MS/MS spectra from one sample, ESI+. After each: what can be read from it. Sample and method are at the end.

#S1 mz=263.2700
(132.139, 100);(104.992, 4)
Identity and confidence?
Tentative composition C14H35N2O2+. Eluted at 24.2 min.
Peaks: 132.139: C7H18NO+ (C7H17NO lost)

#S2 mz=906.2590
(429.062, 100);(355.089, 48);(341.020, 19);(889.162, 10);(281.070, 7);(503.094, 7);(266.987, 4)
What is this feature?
Likely siloxane background ion. This scan alone may not settle the call. Eluted at 24.3 min.

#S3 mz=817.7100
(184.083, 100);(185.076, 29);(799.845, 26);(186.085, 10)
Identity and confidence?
Tentatively the lipid SM 42:0;O2 (C47H97N2O6P, [M+H]+). This scan alone may not settle the call. Eluted at 24.3 min.
Peaks: 184.083: C8H12N2O3+•

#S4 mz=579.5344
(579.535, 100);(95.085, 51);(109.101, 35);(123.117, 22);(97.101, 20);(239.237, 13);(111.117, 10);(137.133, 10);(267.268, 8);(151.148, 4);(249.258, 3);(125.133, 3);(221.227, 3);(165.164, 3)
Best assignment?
Tentative composition C37H71O4+. Eluted at 24.4 min.
Peaks: 579.535: precursor | 267.268: C18H35O+ | 249.258: C18H33+ | 239.237: C16H31O+ | 221.227: C16H29+ | 165.164: C12H21+ | 151.148: C11H19+ | 137.133: C10H17+ | 125.133: C9H17+ | 123.117: C9H15+ | 111.117: C8H15+ | 109.101: C8H13+ | 97.101: C7H13+ | 95.085: C7H11+

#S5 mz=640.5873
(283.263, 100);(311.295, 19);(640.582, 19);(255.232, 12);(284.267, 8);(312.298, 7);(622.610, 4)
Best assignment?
Tentative composition C39H78NO5+. Eluted at 24.4 min.
Peaks: 640.582: precursor | 311.295: C20H39O2+ | 283.263: C18H35O2+ | 255.232: C16H31O2+

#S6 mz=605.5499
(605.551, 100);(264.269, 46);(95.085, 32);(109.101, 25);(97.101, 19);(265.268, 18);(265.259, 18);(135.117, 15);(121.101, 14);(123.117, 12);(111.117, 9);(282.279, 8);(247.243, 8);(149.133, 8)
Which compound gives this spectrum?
Tentative composition C39H73O4+. This scan alone may not settle the call. Eluted at 24.4 min.
Peaks: 605.551: precursor | 247.243: C18H31+ | 149.133: C11H17+ | 135.117: C10H15+ | 123.117: C9H15+ | 121.101: C9H13+ | 111.117: C8H15+ | 109.101: C8H13+ | 97.101: C7H13+ | 95.085: C7H11+

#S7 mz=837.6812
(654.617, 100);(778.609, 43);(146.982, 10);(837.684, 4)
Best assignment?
Probably SM 42:1;O2, C47H95N2O6P, as [M+Na]+. Eluted at 24.4 min.
Peaks: 837.684: precursor | 778.609: C44H86NNaO6P+ (C3H9N lost) | 146.982: C2H5NaO4P+

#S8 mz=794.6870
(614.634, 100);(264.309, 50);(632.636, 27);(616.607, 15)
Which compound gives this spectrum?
Likely formula C48H93NO8 ([M+H-H2O]+, ion C48H92NO7+). Class: Sphingolipids. This scan alone may not settle the call. Eluted at 24.5 min.
Peaks: 632.636: C42H82NO2+ (C6H10O5 lost) | 616.607: C41H78NO2+ (C7H14O5 lost)

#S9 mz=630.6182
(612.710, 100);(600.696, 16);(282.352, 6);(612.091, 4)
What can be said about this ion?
Composition C42H80NO2+; not identified further. This scan alone may not settle the call. Some main peaks are unassigned, so the spectrum may be mixed. Eluted at 24.5 min.

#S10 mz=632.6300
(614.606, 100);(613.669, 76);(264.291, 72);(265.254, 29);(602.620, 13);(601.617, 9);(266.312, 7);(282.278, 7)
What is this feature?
Composition C42H82NO2+; not identified further. This scan alone may not settle the call. Some main peaks are unassigned, so the spectrum may be mixed. Eluted at 24.5 min.

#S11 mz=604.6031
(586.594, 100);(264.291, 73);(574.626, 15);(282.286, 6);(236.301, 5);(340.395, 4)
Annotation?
Likely formula C40H79NO3 ([M+H-H2O]+, ion C40H78NO2+). Eluted at 24.6 min.
Peaks: 586.594: C40H76NO+ (H2O lost) | 340.395: C23H50N+
Chance of each structure for C40H77NO2 [M+H]+: N-[(E,2S,3R)-3-hydroxyoctadec-4-en-2-yl]docos-13-enamide, CCCCCCCCC=CCCCCCCCCCCCC(=O)NC(C)C(O)C=CCCCCCCCCCCCCC, p=15% | something else, p=85%

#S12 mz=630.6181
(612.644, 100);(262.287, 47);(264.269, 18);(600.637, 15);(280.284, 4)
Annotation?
Tentative composition C42H80NO2+. This scan alone may not settle the call. Some main peaks are unassigned, so the spectrum may be mixed. Eluted at 24.6 min.

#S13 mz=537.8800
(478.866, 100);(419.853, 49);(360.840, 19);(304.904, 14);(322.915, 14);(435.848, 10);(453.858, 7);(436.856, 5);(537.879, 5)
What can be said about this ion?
Likely inorganic or metal-containing ion. Eluted at 24.7 min.

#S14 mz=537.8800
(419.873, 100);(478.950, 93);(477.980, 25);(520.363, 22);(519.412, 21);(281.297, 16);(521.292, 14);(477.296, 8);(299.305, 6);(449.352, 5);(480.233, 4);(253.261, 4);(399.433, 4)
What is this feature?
Likely inorganic or metal-containing ion. This scan alone may not settle the call. Eluted at 24.7 min.

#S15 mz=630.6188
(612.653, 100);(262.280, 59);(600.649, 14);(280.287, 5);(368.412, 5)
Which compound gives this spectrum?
Composition C42H80NO2+; not identified further. This scan alone may not settle the call. Some main peaks are unassigned, so the spectrum may be mixed. Eluted at 24.8 min.

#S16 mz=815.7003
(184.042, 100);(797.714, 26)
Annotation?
Composition C47H96N2O6P+; not identified further. This scan alone may not settle the call. Some main peaks are unassigned, so the spectrum may be mixed. Eluted at 24.9 min.

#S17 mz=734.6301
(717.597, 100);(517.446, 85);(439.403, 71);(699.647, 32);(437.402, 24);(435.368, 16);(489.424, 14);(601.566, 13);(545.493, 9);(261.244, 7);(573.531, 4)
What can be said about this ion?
Tentative composition C45H84NO6+. This scan alone may not settle the call. Eluted at 24.9 min.
Peaks: 545.493: C36H65O3+ (C9H19NO3 lost) | 517.446: C30H61O6+ | 435.368: C24H51O6+

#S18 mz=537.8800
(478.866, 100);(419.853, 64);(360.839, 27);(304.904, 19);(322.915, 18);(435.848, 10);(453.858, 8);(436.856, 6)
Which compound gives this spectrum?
Likely inorganic or metal-containing ion. Eluted at 24.9 min.

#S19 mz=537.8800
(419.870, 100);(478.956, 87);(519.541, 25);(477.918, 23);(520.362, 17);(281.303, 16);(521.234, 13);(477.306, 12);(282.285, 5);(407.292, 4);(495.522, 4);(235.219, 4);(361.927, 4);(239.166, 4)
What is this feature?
Likely inorganic or metal-containing ion. This scan alone may not settle the call. Eluted at 24.9 min.

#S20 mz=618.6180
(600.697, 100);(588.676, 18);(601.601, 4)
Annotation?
Likely inorganic or metal-containing ion. This scan alone may not settle the call. Eluted at 25.0 min.

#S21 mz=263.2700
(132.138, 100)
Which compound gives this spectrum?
Tentative composition C14H35N2O2+. Eluted at 25.0 min.
Peaks: 132.138: C7H18NO+ (C7H17NO lost)

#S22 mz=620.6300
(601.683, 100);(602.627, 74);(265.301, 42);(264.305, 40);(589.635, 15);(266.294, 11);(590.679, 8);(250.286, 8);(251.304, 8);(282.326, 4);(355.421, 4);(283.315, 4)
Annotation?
Likely inorganic or metal-containing ion. This scan alone may not settle the call. Eluted at 25.0 min.

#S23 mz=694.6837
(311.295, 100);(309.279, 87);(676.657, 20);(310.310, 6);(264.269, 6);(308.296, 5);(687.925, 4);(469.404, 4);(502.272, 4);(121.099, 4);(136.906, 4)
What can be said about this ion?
Ranked ion formulas (unconfirmed): C43H88N3O3+, score 0.13. Eluted at 25.0 min.

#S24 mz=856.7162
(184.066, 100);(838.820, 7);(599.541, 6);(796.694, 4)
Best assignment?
Tentative composition C50H99NO7P+. This scan alone may not settle the call. Eluted at 25.1 min.

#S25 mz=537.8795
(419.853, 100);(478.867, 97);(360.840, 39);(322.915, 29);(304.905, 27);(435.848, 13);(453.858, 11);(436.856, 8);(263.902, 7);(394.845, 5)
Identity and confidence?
Likely inorganic or metal-containing ion. Eluted at 25.1 min.

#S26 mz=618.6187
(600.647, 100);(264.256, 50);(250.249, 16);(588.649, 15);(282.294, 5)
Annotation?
Likely inorganic or metal-containing ion. Eluted at 25.1 min.

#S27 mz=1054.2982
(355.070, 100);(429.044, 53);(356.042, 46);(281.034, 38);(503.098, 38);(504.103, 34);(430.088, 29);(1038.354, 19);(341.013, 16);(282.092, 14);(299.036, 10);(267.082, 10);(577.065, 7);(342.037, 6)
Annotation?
Likely siloxane background ion. This scan alone may not settle the call. Eluted at 25.2 min.

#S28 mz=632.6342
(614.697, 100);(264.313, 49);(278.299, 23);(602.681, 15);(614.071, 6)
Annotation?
Likely inorganic or metal-containing ion. Eluted at 25.2 min.

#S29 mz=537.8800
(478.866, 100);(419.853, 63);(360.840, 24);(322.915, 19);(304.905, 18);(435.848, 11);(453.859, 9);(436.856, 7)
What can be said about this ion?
Likely inorganic or metal-containing ion. Eluted at 25.3 min.

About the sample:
MS platform: LTQ Velos ETD
Method: LC-MS/MS lipidomics positive mode
Run type: pooled QC
Data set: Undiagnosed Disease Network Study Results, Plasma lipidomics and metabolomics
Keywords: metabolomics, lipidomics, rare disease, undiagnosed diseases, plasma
